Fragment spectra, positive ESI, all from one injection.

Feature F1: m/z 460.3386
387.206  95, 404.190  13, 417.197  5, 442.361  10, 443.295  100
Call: Best ion formula, uncertain: C28H46NO4+. This scan alone may not settle the call. Some main peaks are unassigned, so the spectrum may be mixed. Retention time: 21.1 min.

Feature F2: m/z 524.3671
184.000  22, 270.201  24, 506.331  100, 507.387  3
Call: Best ion formula, uncertain: C26H55NO7P+. Retention time: 21.2 min.

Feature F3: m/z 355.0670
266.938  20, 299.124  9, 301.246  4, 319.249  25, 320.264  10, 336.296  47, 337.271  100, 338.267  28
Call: Likely siloxane background ion. This scan alone may not settle the call. Retention time: 21.4 min.

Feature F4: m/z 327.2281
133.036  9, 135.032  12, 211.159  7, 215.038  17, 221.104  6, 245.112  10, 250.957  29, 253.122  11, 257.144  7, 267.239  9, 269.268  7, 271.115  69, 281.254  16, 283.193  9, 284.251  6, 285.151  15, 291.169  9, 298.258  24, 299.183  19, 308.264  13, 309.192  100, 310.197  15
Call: Best ion formula, uncertain: C22H31O2+. This scan alone may not settle the call. Some main peaks are unassigned, so the spectrum may be mixed. Retention time: 21.5 min.

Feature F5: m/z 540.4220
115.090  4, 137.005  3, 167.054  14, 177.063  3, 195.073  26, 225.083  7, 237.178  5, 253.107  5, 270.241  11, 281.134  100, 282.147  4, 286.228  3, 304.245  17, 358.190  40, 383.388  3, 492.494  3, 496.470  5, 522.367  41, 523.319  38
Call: Best ion formula, uncertain: C31H58NO6+. This scan alone may not settle the call. Retention time: 21.6 min.

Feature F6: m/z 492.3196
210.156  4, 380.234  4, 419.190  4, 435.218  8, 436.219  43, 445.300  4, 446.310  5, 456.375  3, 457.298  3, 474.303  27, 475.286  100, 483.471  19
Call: Best ion formula, uncertain: C28H47NO4P+. This ion alone may not settle the call. Retention time: 21.7 min.

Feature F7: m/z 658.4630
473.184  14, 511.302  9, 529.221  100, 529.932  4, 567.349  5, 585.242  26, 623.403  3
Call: Best ion formula, uncertain: C39H64NO7+. This scan alone may not settle the call. Some main peaks are unassigned, so the spectrum may be mixed. Retention time: 21.8 min.

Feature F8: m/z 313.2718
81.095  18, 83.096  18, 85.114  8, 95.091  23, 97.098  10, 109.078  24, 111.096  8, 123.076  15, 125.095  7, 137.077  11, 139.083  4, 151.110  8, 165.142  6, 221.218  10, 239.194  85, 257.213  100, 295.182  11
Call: Ion formula C19H37O3+; adduct and structure open. This scan alone may not settle the call. Some main peaks are unassigned, so the spectrum may be mixed. Retention time: 21.8 min.

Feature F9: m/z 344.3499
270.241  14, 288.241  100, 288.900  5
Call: Best ion formula, uncertain: C21H46NO2+. This scan alone may not settle the call. Some main peaks are unassigned, so the spectrum may be mixed. Retention time: 21.9 min.

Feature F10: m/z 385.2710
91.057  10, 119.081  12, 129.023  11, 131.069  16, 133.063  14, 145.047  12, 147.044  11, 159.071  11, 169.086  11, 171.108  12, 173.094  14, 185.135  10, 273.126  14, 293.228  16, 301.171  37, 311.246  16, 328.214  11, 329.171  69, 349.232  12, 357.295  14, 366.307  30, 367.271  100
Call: Ion formula C25H37O3+; adduct and structure open. This scan alone may not settle the call. Some main peaks are unassigned, so the spectrum may be mixed. Retention time: 21.9 min.

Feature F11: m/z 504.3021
363.269  4, 443.253  100 = C21H41NaO6P+ (loss of C2H7NO), 461.239  78, 461.851  4, 486.315  20, 487.335  7
Call: A weak lead: LPE 18:0, C23H48NO7P, [M+Na]+. This scan alone may not settle the call. Retention time: 22.0 min.

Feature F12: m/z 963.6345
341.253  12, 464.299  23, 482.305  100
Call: Ion formula C46H97N2O14P2+; adduct and structure open. This scan alone may not settle the call. Retention time: 22.0 min.

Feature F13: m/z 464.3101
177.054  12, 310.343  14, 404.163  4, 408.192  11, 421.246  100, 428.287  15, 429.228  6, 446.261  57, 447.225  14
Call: Best ion formula, uncertain: C23H47NO6P+. This scan alone may not settle the call. Some main peaks are unassigned, so the spectrum may be mixed. Retention time: 22.2 min.

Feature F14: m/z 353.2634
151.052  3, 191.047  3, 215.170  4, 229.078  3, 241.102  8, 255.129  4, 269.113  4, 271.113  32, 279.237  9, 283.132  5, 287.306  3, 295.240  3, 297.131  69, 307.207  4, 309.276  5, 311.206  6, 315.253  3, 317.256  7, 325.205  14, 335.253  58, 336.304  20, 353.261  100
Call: Best ion formula, uncertain: C19H38NaO4+. This ion alone may not settle the call. Retention time: 22.3 min.

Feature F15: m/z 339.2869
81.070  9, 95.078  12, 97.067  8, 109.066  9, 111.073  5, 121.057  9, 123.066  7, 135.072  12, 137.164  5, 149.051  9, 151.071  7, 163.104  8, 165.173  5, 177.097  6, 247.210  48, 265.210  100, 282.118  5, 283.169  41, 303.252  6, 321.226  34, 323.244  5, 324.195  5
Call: Best ion formula, uncertain: C21H39O3+. This scan alone may not settle the call. Some main peaks are unassigned, so the spectrum may be mixed. Retention time: 22.3 min.

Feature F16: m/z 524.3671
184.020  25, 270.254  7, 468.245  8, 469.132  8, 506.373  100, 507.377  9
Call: Ion formula C26H55NO7P+; adduct and structure open. This scan alone may not settle the call. Some main peaks are unassigned, so the spectrum may be mixed. Retention time: 22.3 min.

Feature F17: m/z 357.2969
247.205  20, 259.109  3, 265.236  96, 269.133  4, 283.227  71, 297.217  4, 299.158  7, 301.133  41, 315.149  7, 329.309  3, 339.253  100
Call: Best ion formula, uncertain: C21H41O4+. This scan alone may not settle the call. Retention time: 22.4 min.

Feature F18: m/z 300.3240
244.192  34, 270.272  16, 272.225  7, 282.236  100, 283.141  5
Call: Best ion formula, uncertain: C19H42NO+. This scan alone may not settle the call. Some main peaks are unassigned, so the spectrum may be mixed. Retention time: 22.5 min.

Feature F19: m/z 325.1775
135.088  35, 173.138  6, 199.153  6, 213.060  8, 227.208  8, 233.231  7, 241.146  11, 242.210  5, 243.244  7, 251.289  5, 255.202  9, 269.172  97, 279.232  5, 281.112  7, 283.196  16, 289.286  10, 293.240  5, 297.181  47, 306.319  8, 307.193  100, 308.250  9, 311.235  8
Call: Best ion formula, uncertain: C21H25O3+. This scan alone may not settle the call. Retention time: 22.5 min.

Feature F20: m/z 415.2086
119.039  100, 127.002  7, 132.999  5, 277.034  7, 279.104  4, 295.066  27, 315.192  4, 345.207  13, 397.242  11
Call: Best ion formula, uncertain: C24H31O6+. This scan alone may not settle the call. Some main peaks are unassigned, so the spectrum may be mixed. Retention time: 22.6 min.

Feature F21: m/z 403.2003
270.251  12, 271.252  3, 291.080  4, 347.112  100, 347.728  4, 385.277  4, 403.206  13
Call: Best ion formula, uncertain: C23H32O4P+. This scan alone may not settle the call. Some main peaks are unassigned, so the spectrum may be mixed. Retention time: 22.7 min.

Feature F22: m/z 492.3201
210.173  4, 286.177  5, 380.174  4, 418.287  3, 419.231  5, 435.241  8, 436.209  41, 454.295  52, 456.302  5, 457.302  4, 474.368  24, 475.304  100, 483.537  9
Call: Best ion formula, uncertain: C28H47NO4P+. This ion alone may not settle the call. Some main peaks are unassigned, so the spectrum may be mixed. Retention time: 22.7 min.

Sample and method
Organism or sample type: Homo sapiens
Mass spectrometer: LTQ Orbitrap Velos
Preparation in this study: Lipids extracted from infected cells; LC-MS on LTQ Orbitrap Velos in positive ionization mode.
Sample metadata: material: cells; treatment: icSARS-CoV infection; method: lipidomics, positive ionization, LTQ Orbitrap Velos; strain: 2B4; time: 60 h post-infection; dose: MOI 5
Title: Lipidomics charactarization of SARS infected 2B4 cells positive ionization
